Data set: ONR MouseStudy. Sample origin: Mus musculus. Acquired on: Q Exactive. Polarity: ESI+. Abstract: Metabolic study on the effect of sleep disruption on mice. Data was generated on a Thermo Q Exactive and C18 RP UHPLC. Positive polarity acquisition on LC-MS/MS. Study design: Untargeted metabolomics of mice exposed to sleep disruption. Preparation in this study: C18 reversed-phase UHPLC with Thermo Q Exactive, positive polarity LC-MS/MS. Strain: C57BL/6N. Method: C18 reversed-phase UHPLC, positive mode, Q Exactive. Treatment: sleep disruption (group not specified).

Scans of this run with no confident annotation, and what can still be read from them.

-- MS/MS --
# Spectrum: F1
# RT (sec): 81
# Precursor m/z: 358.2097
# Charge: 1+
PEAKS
70.0656 [155] <C4H8N+>, 72.0811 [98] <C4H10N+>, 74.0604 [32] <C3H8NO+>, 84.0446 [36] <C4H6NO+>, 84.0810 [99] <C5H10N+>, 86.0966 [237] <C5H12N+>
110.0711 [38] <C5H8N3+>, 116.0707 [134] <C5H10NO2+>, 129.1023 [87] <C6H13N2O+>, 130.0860 [37] <C6H12NO2+>, 132.1016 [19] <C6H14NO2+>, 147.1128 [17] <C6H15N2O2+>
156.0773 [31] <C6H10N3O2+>, 173.1284 [37] <C8H17N2O2+>, 196.1440 [46] <C10H18N3O+>, 197.1282 [30] <C10H17N2O2+>, 214.1556 [54], 358.2105 [1000] <precursor>
Annotation: Best ion formula, uncertain: C18H29N3NaO3+. Another ion of the same compound would help confirm this. Estimated probability 0.65.

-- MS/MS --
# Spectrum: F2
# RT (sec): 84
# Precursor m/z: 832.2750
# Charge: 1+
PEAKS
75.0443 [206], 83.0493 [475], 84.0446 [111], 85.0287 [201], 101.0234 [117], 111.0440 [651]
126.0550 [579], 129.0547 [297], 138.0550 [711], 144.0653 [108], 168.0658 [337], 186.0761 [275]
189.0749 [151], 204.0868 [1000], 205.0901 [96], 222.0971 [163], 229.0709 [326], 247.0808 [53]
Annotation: Fragments with one fitting formula: 144.0653 C6H10NO3+, 101.0234 C4H5O3+, 85.0287 C4H5O2+, 84.0446 C4H6NO+, 75.0443 C3H7O2+.

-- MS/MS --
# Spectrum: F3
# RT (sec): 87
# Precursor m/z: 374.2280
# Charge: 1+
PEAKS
70.0655 [88] <C4H8N+>, 72.0811 [143] <C4H10N+>, 74.0603 [41] <C3H8NO+>, 84.0809 [83] <C5H10N+>, 86.0966 [1000] <C5H12N+>, 87.1000 [49]
116.0709 [43] <C5H10NO2+>, 129.1023 [86] <C6H13N2O+>, 130.0862 [33], 136.0756 [39], 148.0605 [84] <C5H10NO4+>, 161.0924 [33]
185.1652 [63] <C10H21N2O+>, 199.1806 [294] <C11H23N2O+>, 227.1754 [101] <C12H23N2O2+>, 261.1443 [88] <C11H21N2O5+>
Annotation: [M+H]+ of C17H31N3O6; a weak lead is Ile-Ile-Glu, CCC(C)C(N)C(=O)NC(C(=O)NC(CCC(=O)O)C(=O)O)C(C)CC or something close to it. Estimated probability 0.51.
Ranked candidates for C17H31N3O6 [M+H]+: Ile-Ile-Glu, CCC(C)C(N)C(=O)NC(C(=O)NC(CCC(=O)O)C(=O)O)C(C)CC, p=0.16; Leu-Leu-Glu, CC(C)CC(N)C(=O)NC(CC(C)C)C(=O)NC(CCC(=O)O)C(=O)O, p=0.10; Ile-Leu-Glu, CCC(C)C(N)C(=O)NC(CC(C)C)C(=O)NC(CCC(=O)O)C(=O)O, p=0.07; Leu-Ile-Glu, CCC(C)C(NC(=O)C(N)CC(C)C)C(=O)NC(CCC(=O)O)C(=O)O, p=0.05; other, p=0.62

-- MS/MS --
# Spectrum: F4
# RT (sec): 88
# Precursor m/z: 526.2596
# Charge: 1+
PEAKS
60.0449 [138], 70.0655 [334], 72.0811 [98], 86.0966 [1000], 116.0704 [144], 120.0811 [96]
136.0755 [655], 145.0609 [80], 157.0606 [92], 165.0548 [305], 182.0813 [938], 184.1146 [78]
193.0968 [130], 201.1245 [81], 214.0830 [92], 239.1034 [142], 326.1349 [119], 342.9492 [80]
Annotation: Fragments with one fitting formula: 157.0606 C6H9N2O3+, 120.0811 C8H10N+, 116.0704 C5H10NO2+, 86.0966 C5H12N+, 72.0811 C4H10N+, 70.0655 C4H8N+, 60.0449 C2H6NO+.

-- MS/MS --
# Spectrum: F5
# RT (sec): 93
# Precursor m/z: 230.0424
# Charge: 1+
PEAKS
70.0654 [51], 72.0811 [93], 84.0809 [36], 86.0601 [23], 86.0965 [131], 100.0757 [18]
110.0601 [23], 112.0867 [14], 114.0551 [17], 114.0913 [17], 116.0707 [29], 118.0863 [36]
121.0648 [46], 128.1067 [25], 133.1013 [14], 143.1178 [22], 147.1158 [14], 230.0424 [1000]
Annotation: The ion is C10H9NNaO4+. Another ion of the same compound would help confirm this.

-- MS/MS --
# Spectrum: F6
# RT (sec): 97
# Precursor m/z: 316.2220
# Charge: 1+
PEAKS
55.0547 [34], 70.0655 [62] <C4H8N+>, 72.0811 [1000] <C4H10N+>, 73.0845 [48], 84.0810 [89] <C5H10N+>, 86.0966 [420] <C5H12N+>
116.0707 [126] <C5H10NO2+>, 120.0807 [88] <C8H10N+>, 129.1024 [36], 130.0863 [45] <C6H12NO2+>, 162.0914 [49] <C10H12NO+>, 171.1493 [682] <C9H19N2O+>
172.1527 [67], 173.1285 [57] <C8H17N2O2+>, 199.1441 [327] <C10H19N2O2+>, 199.1805 [103] <C11H23N2O+>, 200.1478 [36], 217.1548 [86] <C10H21N2O3+>
Annotation: Likely CC(C)C(N)C(=O)NC(C(=O)NC(C(=O)O)C(C)C)C(C)C or a close isomer (C15H29N3O4, [M+H]+). Class: Polypeptides. Estimated probability 0.70.
Ranked candidates for C15H29N3O4 [M+H]+: CC(C)C(N)C(=O)NC(C(=O)NC(C(=O)O)C(C)C)C(C)C, p=0.70; other, p=0.30

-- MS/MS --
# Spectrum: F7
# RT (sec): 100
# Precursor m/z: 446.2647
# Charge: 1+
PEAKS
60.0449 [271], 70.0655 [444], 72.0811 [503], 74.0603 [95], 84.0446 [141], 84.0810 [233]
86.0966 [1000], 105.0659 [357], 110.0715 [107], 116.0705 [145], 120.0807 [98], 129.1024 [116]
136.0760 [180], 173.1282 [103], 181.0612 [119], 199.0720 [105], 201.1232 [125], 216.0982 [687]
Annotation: Fragments with one fitting formula: 120.0807 C8H10N+, 116.0705 C5H10NO2+, 86.0966 C5H12N+, 84.0810 C5H10N+, 84.0446 C4H6NO+, 74.0603 C3H8NO+, 72.0811 C4H10N+, 70.0655 C4H8N+, 60.0449 C2H6NO+. Formula candidates: C24H36N3O5+ (100% of fragment height).

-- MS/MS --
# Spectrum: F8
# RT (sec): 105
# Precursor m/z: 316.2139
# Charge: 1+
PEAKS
70.0655 [132] <C4H8N+>, 72.0811 [189] <C4H10N+>, 84.0810 [147] <C5H10N+>, 86.0966 [949] <C5H12N+>, 87.0998 [68], 102.0914 [1000] <C5H12NO+>
103.0946 [58], 116.0706 [82] <C5H10NO2+>, 121.0649 [122] <C8H9O+>, 123.1168 [229] <C9H15+>, 129.1023 [70], 130.0861 [65] <C6H12NO2+>
143.1179 [61], 147.1130 [61], 157.1336 [66], 199.1805 [260], 227.1754 [102], 316.2115 [420] <precursor>
Annotation: Best ion formula, uncertain: C16H30NO5+. A better scan would help confirm this. Estimated probability 0.77.

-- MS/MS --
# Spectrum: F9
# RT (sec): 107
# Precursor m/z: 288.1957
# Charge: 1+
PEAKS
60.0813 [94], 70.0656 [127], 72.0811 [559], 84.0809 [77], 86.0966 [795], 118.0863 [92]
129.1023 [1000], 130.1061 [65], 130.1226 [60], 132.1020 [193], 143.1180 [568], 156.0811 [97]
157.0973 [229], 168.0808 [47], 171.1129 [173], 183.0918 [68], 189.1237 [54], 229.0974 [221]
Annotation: Fragments with one fitting formula: 156.0811 C11H10N+, 118.0863 C5H12NO2+, 86.0966 C5H12N+, 84.0809 C5H10N+, 72.0811 C4H10N+, 70.0656 C4H8N+, 60.0813 C3H10N+.

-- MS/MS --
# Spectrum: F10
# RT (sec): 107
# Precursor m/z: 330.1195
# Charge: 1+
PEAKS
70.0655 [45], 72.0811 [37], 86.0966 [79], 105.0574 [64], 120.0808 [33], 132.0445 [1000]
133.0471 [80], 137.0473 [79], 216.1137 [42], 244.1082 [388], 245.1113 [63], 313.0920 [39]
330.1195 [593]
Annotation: Fragments with one fitting formula: 86.0966 C5H12N+.

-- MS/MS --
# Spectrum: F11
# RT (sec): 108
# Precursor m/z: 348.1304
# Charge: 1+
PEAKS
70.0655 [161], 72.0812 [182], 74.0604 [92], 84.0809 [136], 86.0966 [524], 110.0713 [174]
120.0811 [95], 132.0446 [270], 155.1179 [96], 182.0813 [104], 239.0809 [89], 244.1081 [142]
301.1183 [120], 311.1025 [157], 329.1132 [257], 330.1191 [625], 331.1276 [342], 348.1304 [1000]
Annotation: Neutral losses: H2O to 330.1191. Fragments with one fitting formula: 120.0811 C8H10N+, 86.0966 C5H12N+, 84.0809 C5H10N+, 74.0604 C3H8NO+, 72.0812 C4H10N+, 70.0655 C4H8N+.

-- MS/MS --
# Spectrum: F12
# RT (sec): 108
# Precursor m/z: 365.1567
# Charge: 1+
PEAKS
70.0655 [117] <C4H8N+>, 72.0811 [76] <C4H10N+>, 84.0809 [85] <C5H10N+>, 86.0966 [346] <C5H12N+>, 110.0713 [54] <C5H8N3+>, 116.0710 [36]
120.0809 [272] <C8H10N+>, 130.0863 [35], 132.0444 [96] <C8H6NO+>, 136.0757 [38], 187.1442 [78], 233.1651 [144]
244.1084 [96] <C13H14N3O2+>, 330.1196 [584] <C15H16N5O4+>, 331.1227 [132], 347.1612 [52], 348.1306 [1000] <C15H18N5O5+>, 349.1335 [223]
Annotation: The ion is C15H21N6O5+. A better scan would help confirm this. Estimated probability 0.92.

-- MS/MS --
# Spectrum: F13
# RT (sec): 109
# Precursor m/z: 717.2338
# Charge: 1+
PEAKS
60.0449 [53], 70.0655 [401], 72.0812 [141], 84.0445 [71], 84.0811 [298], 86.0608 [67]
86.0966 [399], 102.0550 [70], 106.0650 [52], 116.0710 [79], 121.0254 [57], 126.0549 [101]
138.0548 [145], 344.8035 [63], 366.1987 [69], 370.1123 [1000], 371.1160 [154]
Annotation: Fragments with one fitting formula: 116.0710 C5H10NO2+, 106.0650 C7H8N+, 102.0550 C4H8NO2+, 86.0966 C5H12N+, 86.0608 C4H8NO+, 84.0811 C5H10N+, 84.0445 C4H6NO+, 72.0812 C4H10N+, 70.0655 C4H8N+, 60.0449 C2H6NO+. Formula candidates: C30H41N2O18+ (96% of fragment height).

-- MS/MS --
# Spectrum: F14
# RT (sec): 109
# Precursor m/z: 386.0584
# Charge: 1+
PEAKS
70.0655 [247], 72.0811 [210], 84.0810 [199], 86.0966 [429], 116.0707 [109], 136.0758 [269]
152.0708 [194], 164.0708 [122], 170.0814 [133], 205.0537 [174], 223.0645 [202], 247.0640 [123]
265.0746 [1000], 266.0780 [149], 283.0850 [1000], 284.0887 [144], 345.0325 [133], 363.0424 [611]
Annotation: Fragments with one fitting formula: 116.0707 C5H10NO2+, 86.0966 C5H12N+, 84.0810 C5H10N+, 72.0811 C4H10N+, 70.0655 C4H8N+.

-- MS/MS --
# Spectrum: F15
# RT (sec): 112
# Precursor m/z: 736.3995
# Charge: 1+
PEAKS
70.0656 [112] <C4H8N+>, 84.0810 [250] <C5H10N+>, 86.0966 [727] <C5H12N+>, 120.0809 [620] <C8H10N+>, 129.1024 [373] <C6H13N2O+>, 130.0655 [161] <C9H8N+>
130.0864 [176] <C6H12NO2+>, 147.1130 [225] <C6H15N2O2+>, 175.0866 [190] <C10H11N2O+>, 217.0980 [206] <C12H13N2O2+>, 234.1241 [1000] <C12H16N3O2+>, 234.1452 [164]
235.1269 [128], 262.1184 [446] <C13H16N3O3+>, 291.1670 [302], 362.2043 [240], 375.2031 [261], 736.4016 [157] <precursor>
Annotation: Ion C33H54N9O10+, likely [M+H]+ of C33H53N9O10; structure open. Class: Polypeptides. Estimated probability 0.86.
Ranked candidates for C33H53N9O10 [M+H]+: CC(C)CC(NC(=O)C(Cc1ccccc1)NC(=O)C(N)CC(N)=O)C(=O)NC(C)C(=O)NCC(=O)NC(CO)C(=O)NC(CCCCN)C(=O)O (in silico), p=0.16; other, p=0.84

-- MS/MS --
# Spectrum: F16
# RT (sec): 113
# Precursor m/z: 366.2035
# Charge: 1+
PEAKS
58.0656 [68] <C3H8N+>, 70.0655 [224] <C4H8N+>, 72.0811 [216] <C4H10N+>, 74.0603 [58] <C3H8NO+>, 84.0446 [88] <C4H6NO+>, 84.0809 [239] <C5H10N+>
86.0966 [1000] <C5H12N+>, 110.0714 [88] <C5H8N3+>, 116.0706 [93] <C5H10NO2+>, 120.0808 [475] <C8H10N+>, 129.1024 [82] <C6H13N2O+>, 130.0864 [86] <C6H12NO2+>
136.0757 [114] <C8H10NO+>, 157.1337 [330] <C8H17N2O+>, 182.0812 [70] <C9H12NO3+>, 185.1288 [109] <C9H17N2O2+>, 233.1647 [177] <C14H21N2O+>, 366.1993 [56] <precursor>
Annotation: [M+H]+ of C18H27N3O5; a weak lead is Phe-Leu-Ser, CC(C)CC(NC(=O)C(N)Cc1ccccc1)C(=O)NC(CO)C(=O)O or something close to it. Class: Polypeptides. Estimated probability 0.52.
Ranked candidates for C18H27N3O5 [M+H]+: Phe-Ile-Ser, CCC(C)C(NC(=O)C(N)Cc1ccccc1)C(=O)NC(CO)C(=O)O, p=0.17; Phe-Leu-Ser, CC(C)CC(NC(=O)C(N)Cc1ccccc1)C(=O)NC(CO)C(=O)O, p=0.17; Leu-Phe-Ser, CC(C)CC(N)C(=O)NC(Cc1ccccc1)C(=O)NC(CO)C(=O)O, p=0.03; other, p=0.63

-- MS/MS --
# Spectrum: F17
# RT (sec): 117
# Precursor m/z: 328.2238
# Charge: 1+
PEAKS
70.0654 [956] <C4H8N+>, 72.0810 [230] <C4H10N+>, 84.0809 [186] <C5H10N+>, 86.0965 [412] <C5H12N+>, 110.0713 [88] <C5H8N3+>, 116.0705 [99] <C5H10NO2+>
120.0808 [174] <C8H10N+>, 123.0441 [68] <C7H7O2+>, 129.1019 [64] <C6H13N2O+>, 136.0757 [1000] <C8H10NO+>, 148.1122 [109] <C10H14N+>, 169.1335 [158] <C9H17N2O+>
183.1494 [142] <C10H19N2O+>, 197.1287 [63] <C10H17N2O2+>, 211.1447 [136] <C11H19N2O2+>, 215.1392 [745] <C10H19N2O3+>, 216.1426 [76], 328.2224 [138] <precursor>
Annotation: [M+H]+ of C16H29N3O4; a weak lead is Ile-Pro-Val, CCC(C)C(N)C(=O)N1CCCC1C(=O)NC(C(=O)O)C(C)C or something close to it. Estimated probability 0.52.

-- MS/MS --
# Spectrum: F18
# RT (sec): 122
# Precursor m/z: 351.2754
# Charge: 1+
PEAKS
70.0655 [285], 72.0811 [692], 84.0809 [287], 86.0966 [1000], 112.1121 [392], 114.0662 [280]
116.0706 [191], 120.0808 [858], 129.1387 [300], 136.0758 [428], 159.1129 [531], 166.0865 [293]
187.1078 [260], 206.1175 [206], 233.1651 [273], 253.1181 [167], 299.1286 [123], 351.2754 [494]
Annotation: Fragments with one fitting formula: 129.1387 C7H17N2+, 120.0808 C8H10N+, 116.0706 C5H10NO2+, 112.1121 C7H14N+, 86.0966 C5H12N+, 84.0809 C5H10N+, 72.0811 C4H10N+, 70.0655 C4H8N+. Formula candidates: C19H35N4O2+ (89% of fragment height).

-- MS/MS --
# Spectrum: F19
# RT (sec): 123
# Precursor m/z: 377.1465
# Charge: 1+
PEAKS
56.0499 [95] <C3H6N+>, 69.0339 [94] <C4H5O+>, 70.0655 [1000] <C4H8N+>, 72.0811 [318] <C4H10N+>, 84.0446 [107] <C4H6NO+>, 84.0809 [316] <C5H10N+>
86.0965 [801] <C5H12N+>, 104.0529 [106], 110.0715 [180] <C5H8N3+>, 116.0708 [182] <C5H10NO2+>, 120.0807 [249] <C8H10N+>, 129.1022 [111] <C6H13N2O+>
136.0759 [133] <C8H10NO+>, 185.0927 [121] <C8H13N2O3+>, 234.1240 [179] <C12H16N3O2+>, 243.0873 [664], 244.0905 [103], 377.1435 [614] <precursor>
Annotation: Tentatively Riboflavin, Cc1cc2nc3c(=O)[nH]c(=O)nc-3n(CC(O)C(O)C(O)CO)c2cc1C (C17H20N4O6, [M+H]+). Class: Pteridines and derivatives. A better scan would help confirm this. Estimated probability 0.56.
Ranked candidates for C17H20N4O6 [M+H]+: Riboflavin, Cc1cc2nc3c(=O)[nH]c(=O)nc-3n(CC(O)C(O)C(O)CO)c2cc1C, p=0.56; Cc1cc2nc3[nH]c(=O)n(CC(O)C(O)C(O)CO)c(=O)c3nc2cc1C, p=0.10; Cc1cc2nc(-c3nnco3)c(=O)n(CC(O)C(O)C(O)CO)c2cc1C, p=0.07; Cc1cccc2c1nc1c(=O)n(C)c(=O)nc-1n2CC(O)C(O)C(O)CO, p=0.05; other, p=0.22

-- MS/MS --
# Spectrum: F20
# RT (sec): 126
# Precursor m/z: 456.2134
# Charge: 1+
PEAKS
70.0655 [250] <C4H8N+>, 72.0811 [255] <C4H10N+>, 84.0809 [109] <C5H10N+>, 86.0965 [444] <C5H12N+>, 119.0729 [250] <C8H9N+•>, 120.0811 [131] <C8H10N+>
136.0758 [58] <C8H10NO+>, 215.1389 [93] <C10H19N2O3+>, 252.1013 [102] <C16H14NO2+>, 254.1174 [180] <C16H16NO2+>, 269.1282 [342] <C16H17N2O2+>, 270.1327 [66]
298.1065 [116] <C17H16NO4+>, 315.1331 [1000] <C17H19N2O4+>, 316.1369 [205], 383.1959 [62] <C22H27N2O4+>, 428.2178 [155] <C23H30N3O5+>, 439.1870 [70] <C24H27N2O6+>
Annotation: [M+H]+ of C24H29N3O6; a weak lead is Renieramide, CC(C)CC1NC(=O)C(N)Cc2ccc(O)c(c2)Oc2ccc(cc2)CC(C(=O)O)NC1=O or something close to it. Class: Carboxylic acids and derivatives. Estimated probability 0.52.
Ranked candidates for C24H29N3O6 [M+H]+: Renieramide, CC(C)CC1NC(=O)C(N)Cc2ccc(O)c(c2)Oc2ccc(cc2)CC(C(=O)O)NC1=O, p=0.41; CCC(C)C1NC(=O)C(N)Cc2ccc(O)c(c2)Oc2ccc(cc2)CC(C(=O)O)NC1=O (in silico), p=0.03; other, p=0.56

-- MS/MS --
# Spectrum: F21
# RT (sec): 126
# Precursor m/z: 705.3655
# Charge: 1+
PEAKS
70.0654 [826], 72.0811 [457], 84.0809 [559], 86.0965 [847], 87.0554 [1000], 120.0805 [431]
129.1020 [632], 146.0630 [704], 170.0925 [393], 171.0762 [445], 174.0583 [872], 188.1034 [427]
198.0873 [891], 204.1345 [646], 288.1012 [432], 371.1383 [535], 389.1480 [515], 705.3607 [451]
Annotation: Fragments with one fitting formula: 171.0762 C7H11N2O3+, 120.0805 C8H10N+, 87.0554 C3H7N2O+, 86.0965 C5H12N+, 84.0809 C5H10N+, 72.0811 C4H10N+, 70.0654 C4H8N+.

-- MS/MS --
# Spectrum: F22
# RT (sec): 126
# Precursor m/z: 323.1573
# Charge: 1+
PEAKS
60.0560 [35], 70.0654 [113] <C4H8N+>, 72.0811 [100] <C4H10N+>, 84.0808 [105] <C5H10N+>, 86.0965 [187] <C5H12N+>, 110.0712 [34]
120.0807 [318] <C8H10N+>, 124.0757 [1000] <C7H10NO+>, 125.0789 [80], 129.1020 [77] <C6H13N2O+>, 130.0859 [49] <C6H12NO2+>, 136.0760 [36]
166.0864 [36], 201.1234 [63] <C9H17N2O3+>, 205.0973 [45] <C11H13N2O2+>, 211.1051 [36], 269.1900 [62], 287.1999 [44]
Annotation: Best ion formula, uncertain: C16H23N2O5+. Estimated probability 0.70.

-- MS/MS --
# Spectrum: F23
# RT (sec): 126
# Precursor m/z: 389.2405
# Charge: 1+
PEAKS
70.0655 [190] <C4H8N+>, 72.0811 [172] <C4H10N+>, 84.0808 [156] <C5H10N+>, 86.0965 [1000] <C5H12N+>, 87.0554 [70] <C3H7N2O+>, 87.0999 [66]
116.0706 [89] <C5H10NO2+>, 120.0808 [117] <C8H10N+>, 129.1023 [60] <C6H13N2O+>, 130.0862 [73] <C6H12NO2+>, 136.0757 [101] <C8H10NO+>, 164.0340 [208] <C8H6NO3+>
164.0705 [74] <C9H10NO2+>, 173.1285 [599] <C8H17N2O2+>, 182.0804 [57] <C9H12NO3+>, 189.1232 [318] <C8H17N2O3+>, 201.1231 [291] <C9H17N2O3+>, 224.0555 [449]
Annotation: Ion C17H33N4O6+, likely [M+H]+ of C17H32N4O6; structure open. Class: Polypeptides. Estimated probability 0.89.
Ranked candidates for C17H32N4O6 [M+H]+: CC(C)CC(NC(=O)C(N)CO)C(=O)NC(CC(C)C)C(=O)NCC(=O)O (in silico), p=0.12; CCC(C)C(NC(=O)C(N)CO)C(=O)NC(CC(C)C)C(=O)NCC(=O)O (in silico), p=0.03; other, p=0.85

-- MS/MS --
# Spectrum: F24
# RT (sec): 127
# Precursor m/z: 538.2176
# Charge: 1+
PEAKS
70.0655 [256] <C4H8N+>, 72.0811 [762] <C4H10N+>, 84.0446 [141] <C4H6NO+>, 84.0807 [104] <C5H10N+>, 86.0965 [384] <C5H12N+>, 116.0707 [161] <C5H10NO2+>
126.0549 [188] <C6H8NO2+>, 129.1385 [93] <C7H17N2+>, 136.0757 [121] <C8H10NO+>, 143.1180 [97] <C7H15N2O+>, 206.1175 [566] <C12H16NO2+>, 221.1272 [103] <C12H17N2O2+>
222.1126 [633] <C12H16NO3+>, 269.1283 [224] <C16H17N2O2+>, 277.1902 [172] <C16H25N2O2+>, 294.2168 [232] <C16H28N3O2+>, 458.2648 [1000] <C25H36N3O5+>, 459.2677 [329]
Annotation: Ion C25H36N3O8S+, likely [M+H]+ of C25H35N3O8S; structure open. Estimated probability 0.90.

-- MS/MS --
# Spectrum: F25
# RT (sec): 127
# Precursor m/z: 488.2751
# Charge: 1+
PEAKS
58.0656 [124] <C3H8N+>, 70.0654 [369] <C4H8N+>, 72.0811 [885] <C4H10N+>, 75.0919 [199] <C3H11N2+>, 84.0445 [127] <C4H6NO+>, 84.0809 [315] <C5H10N+>
86.0965 [1000] <C5H12N+>, 110.0712 [127] <C5H8N3+>, 112.1121 [203] <C7H14N+>, 120.0807 [324] <C8H10N+>, 129.1024 [153] <C6H13N2O+>, 129.1382 [122] <C7H17N2+>
136.0754 [134] <C8H10NO+>, 146.1654 [154] <C7H20N3+>, 201.1229 [108] <C9H17N2O3+>, 400.1752 [490] <C22H26NO6+>, 471.2501 [164] <C26H35N2O6+>, 488.2763 [454] <precursor>
Annotation: Ion C26H38N3O6+, likely [M+H]+ of C26H37N3O6; structure open. Class: Phenols. A better scan would help confirm this. Estimated probability 0.91.
